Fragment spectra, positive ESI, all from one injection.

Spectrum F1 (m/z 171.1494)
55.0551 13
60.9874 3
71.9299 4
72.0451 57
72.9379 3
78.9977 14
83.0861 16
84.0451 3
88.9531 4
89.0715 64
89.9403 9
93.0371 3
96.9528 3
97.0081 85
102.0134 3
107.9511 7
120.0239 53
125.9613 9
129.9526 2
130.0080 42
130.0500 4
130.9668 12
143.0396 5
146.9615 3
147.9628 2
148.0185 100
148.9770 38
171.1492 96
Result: Likely formula C9H18N2O ([M+H]+, ion C9H19N2O+). Much of the strong signal is not assigned to this ion. Observed at 7.0 min.

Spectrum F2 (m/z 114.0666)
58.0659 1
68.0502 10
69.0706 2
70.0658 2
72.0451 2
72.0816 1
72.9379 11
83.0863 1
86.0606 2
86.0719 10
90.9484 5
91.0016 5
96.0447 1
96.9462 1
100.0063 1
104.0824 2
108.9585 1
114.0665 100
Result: Ion formula probably C4H8N3O+. The call may need more than this one scan. Observed at 7.0 min.

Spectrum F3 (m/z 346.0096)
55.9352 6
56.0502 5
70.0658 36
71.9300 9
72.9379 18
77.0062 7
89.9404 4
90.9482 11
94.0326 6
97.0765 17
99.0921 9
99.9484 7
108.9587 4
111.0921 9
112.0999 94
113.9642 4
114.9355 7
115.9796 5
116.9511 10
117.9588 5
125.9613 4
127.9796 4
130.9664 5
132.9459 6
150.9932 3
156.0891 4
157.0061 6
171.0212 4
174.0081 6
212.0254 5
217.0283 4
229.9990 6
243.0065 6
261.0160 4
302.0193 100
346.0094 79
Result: Probably not a sample metabolite as such: iron adduct ion, FeC10H14N2O8+. Observed at 7.0 min.

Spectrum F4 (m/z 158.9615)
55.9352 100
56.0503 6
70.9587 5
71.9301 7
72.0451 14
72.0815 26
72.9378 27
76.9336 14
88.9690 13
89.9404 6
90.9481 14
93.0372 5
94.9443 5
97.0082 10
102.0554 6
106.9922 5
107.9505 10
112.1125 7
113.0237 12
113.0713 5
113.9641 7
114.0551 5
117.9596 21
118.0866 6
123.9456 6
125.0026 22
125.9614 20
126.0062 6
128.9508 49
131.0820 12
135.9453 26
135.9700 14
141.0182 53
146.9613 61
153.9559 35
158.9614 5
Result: Probably not a sample metabolite as such: iron adduct ion, FeC3H5NO3+. Observed at 7.0 min.

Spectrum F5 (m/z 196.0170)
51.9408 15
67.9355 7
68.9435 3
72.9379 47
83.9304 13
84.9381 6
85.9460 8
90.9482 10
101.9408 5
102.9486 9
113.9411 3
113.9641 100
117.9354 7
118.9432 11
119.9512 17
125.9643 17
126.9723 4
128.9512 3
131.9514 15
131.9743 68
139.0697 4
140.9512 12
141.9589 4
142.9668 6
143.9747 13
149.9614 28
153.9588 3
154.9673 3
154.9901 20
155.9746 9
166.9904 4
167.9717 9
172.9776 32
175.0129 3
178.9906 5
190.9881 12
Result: Reads as inorganic or metal-containing ion. Observed at 7.0 min.

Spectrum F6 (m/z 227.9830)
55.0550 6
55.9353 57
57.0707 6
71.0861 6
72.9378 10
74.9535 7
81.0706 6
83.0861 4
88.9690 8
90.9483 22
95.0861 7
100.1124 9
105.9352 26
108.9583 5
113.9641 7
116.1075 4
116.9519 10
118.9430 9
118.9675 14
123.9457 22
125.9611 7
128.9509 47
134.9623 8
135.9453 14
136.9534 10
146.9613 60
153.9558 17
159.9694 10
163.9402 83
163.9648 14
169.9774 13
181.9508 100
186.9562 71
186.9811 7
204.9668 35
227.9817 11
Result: Reads as inorganic or metal-containing ion. Observed at 7.0 min.

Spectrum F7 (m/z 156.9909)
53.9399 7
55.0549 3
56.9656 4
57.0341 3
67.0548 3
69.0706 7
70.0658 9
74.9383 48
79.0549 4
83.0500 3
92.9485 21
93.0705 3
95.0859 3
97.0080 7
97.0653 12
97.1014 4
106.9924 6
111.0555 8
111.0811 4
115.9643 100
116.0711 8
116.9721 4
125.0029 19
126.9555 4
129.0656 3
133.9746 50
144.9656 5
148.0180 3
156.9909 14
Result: Reads as inorganic or metal-containing ion. Observed at 7.0 min.

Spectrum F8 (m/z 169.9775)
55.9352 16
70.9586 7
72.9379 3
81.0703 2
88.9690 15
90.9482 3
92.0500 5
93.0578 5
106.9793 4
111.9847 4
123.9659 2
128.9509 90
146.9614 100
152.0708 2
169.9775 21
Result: Reads as inorganic or metal-containing ion. Observed at 7.0 min.

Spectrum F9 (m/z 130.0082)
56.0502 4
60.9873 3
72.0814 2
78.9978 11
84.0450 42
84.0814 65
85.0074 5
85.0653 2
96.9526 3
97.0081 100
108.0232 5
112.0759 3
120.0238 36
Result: Probably not a sample metabolite as such: aluminium adduct ion, AlC3H5NO3+. Observed at 7.0 min.

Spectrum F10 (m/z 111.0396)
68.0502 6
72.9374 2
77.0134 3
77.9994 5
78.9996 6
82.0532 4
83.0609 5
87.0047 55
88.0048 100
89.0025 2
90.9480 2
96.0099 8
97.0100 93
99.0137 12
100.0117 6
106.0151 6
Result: No annotation. Observed at 7.0 min.

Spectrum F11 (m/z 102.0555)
56.0503 9 C3H6N+ (loss of CH2O2)
56.9656 16
57.0344 13 C3H5O+ (loss of CH3NO)
58.0660 4
60.0452 12 C2H6NO+ (loss of C2H2O)
61.0405 4
74.0607 8 C3H8NO+ (loss of CO)
79.0186 9
84.0450 10 C4H6NO+ (loss of H2O)
85.0291 100 C4H5O2+ (loss of NH3)
87.0684 10
88.0238 6
102.0554 26 precursor
Result: Likely formula C4H7NO2 ([M+H]+, ion C4H8NO2+). Observed at 7.0 min.
Chance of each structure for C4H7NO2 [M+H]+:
  Acetoacetamide, CC(=O)CC(N)=O: 0.27
  something else: 0.73

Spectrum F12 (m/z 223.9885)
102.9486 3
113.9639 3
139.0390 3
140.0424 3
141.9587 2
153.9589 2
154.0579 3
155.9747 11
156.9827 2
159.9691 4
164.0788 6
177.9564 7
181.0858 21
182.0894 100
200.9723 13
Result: Reads as inorganic or metal-containing ion. This scan alone may not settle the call. Observed at 7.0 min.

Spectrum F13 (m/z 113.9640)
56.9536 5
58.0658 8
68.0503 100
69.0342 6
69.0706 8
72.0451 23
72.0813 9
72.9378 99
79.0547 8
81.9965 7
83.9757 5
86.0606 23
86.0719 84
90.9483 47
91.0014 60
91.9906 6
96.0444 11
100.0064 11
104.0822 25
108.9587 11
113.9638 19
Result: Probably not a sample metabolite as such: iron adduct ion, FeC2H4NO+. Observed at 7.0 min.

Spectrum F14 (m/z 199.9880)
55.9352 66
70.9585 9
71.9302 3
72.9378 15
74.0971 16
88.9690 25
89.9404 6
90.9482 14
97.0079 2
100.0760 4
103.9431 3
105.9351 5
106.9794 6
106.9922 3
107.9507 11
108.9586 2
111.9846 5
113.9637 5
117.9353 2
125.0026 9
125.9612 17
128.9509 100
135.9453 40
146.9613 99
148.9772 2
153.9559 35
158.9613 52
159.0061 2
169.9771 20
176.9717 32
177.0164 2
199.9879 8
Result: Reads as inorganic or metal-containing ion. Observed at 7.0 min.

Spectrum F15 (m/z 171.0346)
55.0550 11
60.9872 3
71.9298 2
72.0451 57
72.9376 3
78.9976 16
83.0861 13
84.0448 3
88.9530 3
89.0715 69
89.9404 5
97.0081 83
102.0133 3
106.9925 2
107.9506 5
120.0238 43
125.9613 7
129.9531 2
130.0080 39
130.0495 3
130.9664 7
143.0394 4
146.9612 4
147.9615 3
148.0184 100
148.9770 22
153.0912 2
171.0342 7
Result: Unassigned. Observed at 7.1 min.

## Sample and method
Organism: Homo sapiens
Study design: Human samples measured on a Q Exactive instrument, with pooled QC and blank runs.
Run details: method: Q Exactive
Data set: data grenoble-08-06-2020-blabla
Accession: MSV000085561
